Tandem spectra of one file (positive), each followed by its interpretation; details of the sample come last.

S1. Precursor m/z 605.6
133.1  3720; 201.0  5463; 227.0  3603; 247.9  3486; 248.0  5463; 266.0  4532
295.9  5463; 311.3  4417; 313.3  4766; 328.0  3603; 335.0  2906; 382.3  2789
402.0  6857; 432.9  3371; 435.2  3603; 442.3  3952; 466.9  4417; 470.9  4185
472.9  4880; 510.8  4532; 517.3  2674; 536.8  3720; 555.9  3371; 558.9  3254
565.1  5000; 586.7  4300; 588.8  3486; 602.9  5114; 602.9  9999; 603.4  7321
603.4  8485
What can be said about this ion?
Likely inorganic or metal-containing ion. It comes off at 8.1 min.

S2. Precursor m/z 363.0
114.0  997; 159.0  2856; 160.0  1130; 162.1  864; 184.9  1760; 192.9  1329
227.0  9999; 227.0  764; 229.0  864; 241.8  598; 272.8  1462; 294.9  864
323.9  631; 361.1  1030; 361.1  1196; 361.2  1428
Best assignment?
Likely inorganic or metal-containing ion. It comes off at 9.2 min.

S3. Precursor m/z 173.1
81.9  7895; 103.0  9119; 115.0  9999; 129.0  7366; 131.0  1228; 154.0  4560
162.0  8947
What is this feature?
Ion formula probably C8H17N2O2+. Possibly formed in the source. It comes off at 0.5 min.

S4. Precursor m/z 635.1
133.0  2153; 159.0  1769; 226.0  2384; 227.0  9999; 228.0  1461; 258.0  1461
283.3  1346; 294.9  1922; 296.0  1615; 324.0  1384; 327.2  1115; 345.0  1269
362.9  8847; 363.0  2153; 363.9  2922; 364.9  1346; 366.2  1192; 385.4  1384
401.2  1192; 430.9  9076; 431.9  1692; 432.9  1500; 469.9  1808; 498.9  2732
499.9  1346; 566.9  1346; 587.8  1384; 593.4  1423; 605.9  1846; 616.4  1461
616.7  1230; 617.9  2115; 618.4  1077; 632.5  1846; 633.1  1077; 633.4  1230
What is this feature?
Likely inorganic or metal-containing ion. It comes off at 10.1 min.

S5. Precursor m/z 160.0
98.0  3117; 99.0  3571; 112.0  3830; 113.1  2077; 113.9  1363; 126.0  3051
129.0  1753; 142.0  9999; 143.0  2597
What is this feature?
Likely inorganic or metal-containing ion. It comes off at 1.0 min.

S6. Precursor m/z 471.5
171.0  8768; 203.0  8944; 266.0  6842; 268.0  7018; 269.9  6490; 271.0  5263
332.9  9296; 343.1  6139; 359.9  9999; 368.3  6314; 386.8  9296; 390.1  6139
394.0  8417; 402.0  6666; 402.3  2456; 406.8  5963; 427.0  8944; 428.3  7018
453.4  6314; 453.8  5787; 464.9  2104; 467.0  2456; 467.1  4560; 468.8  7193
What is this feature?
Likely inorganic or metal-containing ion. It comes off at 7.9 min.

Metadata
Study organism: Homo sapiens
Acquired on: maXis
Project: 3D molecular analysis of skin surface -man -Woman. MS/MS Data
